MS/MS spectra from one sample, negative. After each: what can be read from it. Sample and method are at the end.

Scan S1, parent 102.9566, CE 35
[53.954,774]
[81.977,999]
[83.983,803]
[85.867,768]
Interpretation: Reads as inorganic or metal-containing ion. Retention 740 s.

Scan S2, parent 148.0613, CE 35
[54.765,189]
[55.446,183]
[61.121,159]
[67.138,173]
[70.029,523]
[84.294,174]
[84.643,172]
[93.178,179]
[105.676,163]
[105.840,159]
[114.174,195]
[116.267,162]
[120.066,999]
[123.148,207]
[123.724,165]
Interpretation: Tentative composition C5H10NO4-. Much of the strong signal is not assigned to this ion. Retention 745 s.

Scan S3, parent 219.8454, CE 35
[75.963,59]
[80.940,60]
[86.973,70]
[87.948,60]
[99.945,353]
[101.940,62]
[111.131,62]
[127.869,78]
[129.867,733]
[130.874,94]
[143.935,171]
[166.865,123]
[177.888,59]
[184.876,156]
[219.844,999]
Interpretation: Reads as inorganic or metal-containing ion. Retention 762 s.

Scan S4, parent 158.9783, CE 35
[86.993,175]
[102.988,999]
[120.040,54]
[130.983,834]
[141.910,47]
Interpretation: Reads as magnesium adduct ion (MgC3H3O6-). Retention 766 s.

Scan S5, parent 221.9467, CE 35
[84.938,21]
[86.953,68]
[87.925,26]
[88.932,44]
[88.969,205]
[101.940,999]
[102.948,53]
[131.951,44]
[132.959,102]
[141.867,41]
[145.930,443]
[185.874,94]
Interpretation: Reads as inorganic or metal-containing ion. Retention 767 s.

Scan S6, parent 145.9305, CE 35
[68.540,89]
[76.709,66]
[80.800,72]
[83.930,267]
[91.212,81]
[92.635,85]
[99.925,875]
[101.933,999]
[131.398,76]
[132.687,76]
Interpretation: Reads as inorganic or metal-containing ion. Retention 780 s.

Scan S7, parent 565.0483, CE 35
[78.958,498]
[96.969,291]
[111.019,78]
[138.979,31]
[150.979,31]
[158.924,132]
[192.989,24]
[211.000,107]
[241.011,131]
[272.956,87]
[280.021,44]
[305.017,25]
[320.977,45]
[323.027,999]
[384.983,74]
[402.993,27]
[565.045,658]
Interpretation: Ion C15H23N2O17P2-, likely [M-H]- of C15H24N2O17P2; structure open. Class: Pyrimidine nucleotides. Retention 780 s.
Candidates for C15H24N2O17P2 [M-H]-, with the chance of each: 30% Uridine diphosphate glucose, O=c1nc(O)ccn1C1OC(COP(=O)(O)OP(=O)(O)OC2OC(CO)C(O)C(O)C2O)C(O)C1O; 70% other
Annotated peaks: 78.958: O3P-; 96.969: H2O4P-; 111.019: C4H3N2O2-; 211.000: C5H8O7P-; 241.011: C6H10O8P-; 280.021: C8H11NO8P-; 384.983: C9H11N2O11P2-; 565.045: C15H23N2O17P2- precursor

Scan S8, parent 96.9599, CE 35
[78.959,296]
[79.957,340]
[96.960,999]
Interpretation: Reads as inorganic or metal-containing ion. Retention 786 s.

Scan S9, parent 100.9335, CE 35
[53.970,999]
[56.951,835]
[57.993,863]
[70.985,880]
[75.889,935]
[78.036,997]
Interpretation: Reads as inorganic or metal-containing ion. Retention 819 s.

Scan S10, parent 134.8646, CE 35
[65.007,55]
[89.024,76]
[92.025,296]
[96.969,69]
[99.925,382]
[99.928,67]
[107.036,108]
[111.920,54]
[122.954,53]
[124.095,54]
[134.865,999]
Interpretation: Reads as inorganic or metal-containing ion. This scan alone may not settle the call. The spectrum may be mixed. Retention 823 s.

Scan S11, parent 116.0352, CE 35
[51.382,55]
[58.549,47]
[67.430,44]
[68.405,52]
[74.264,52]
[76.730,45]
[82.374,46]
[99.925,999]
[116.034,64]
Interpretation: Composition C4H6NO3-; not identified further. This scan alone may not settle the call. The spectrum may be mixed. Retention 827 s.

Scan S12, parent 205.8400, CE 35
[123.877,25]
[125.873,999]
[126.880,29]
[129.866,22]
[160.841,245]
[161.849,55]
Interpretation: Reads as inorganic or metal-containing ion. Retention 831 s.

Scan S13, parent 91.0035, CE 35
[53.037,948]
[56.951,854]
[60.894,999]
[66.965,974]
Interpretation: Reads as inorganic or metal-containing ion. Retention 832 s.

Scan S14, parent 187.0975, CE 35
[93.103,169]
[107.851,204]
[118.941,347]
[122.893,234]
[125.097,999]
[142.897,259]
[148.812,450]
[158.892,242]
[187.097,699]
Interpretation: Ion C9H15O4-, likely [M-H]- of C9H16O4; structure open. The spectrum may be mixed. Retention 834 s.

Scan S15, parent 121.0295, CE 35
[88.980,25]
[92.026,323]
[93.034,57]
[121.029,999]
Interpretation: Ion C7H5O2-, likely [M-H]- of C7H6O2; structure open. Retention 835 s.
Candidates for C7H6O2 [M-H]-, with the chance of each: 38% 4-hydroxybenzaldehyde, O=Cc1ccc(O)cc1; 18% 2-Hydroxybenzaldehyde, O=Cc1ccccc1O; 9% 3-Hydroxybenzaldehyde, O=Cc1cccc(O)c1; 35% other
Annotated peaks: 92.026: C6H4O-•; 93.034: C6H5O-; 121.029: C7H5O2- precursor

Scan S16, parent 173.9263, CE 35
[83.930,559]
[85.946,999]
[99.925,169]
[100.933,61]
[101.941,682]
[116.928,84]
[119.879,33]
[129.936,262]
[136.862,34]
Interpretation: Reads as inorganic or metal-containing ion. Retention 840 s.

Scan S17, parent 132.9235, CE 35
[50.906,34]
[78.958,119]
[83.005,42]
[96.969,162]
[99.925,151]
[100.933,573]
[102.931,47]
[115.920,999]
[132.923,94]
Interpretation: Reads as inorganic or metal-containing ion. The spectrum may be mixed. Retention 840 s.

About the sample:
Organism or sample type: Homo sapiens
Acquired on: Thermo Fusion Tribrid Orbitrap
Clinical group: ulcerative colitis
Treatment: before FMT-AID
Material: colon biopsy
Sample: sample source: Biopsy; factor: Pre-FMT; chromatography: Reversed phase; ACQUITY UPLC CSH C18 (100 x 1 mm, 1.7 um)
Study: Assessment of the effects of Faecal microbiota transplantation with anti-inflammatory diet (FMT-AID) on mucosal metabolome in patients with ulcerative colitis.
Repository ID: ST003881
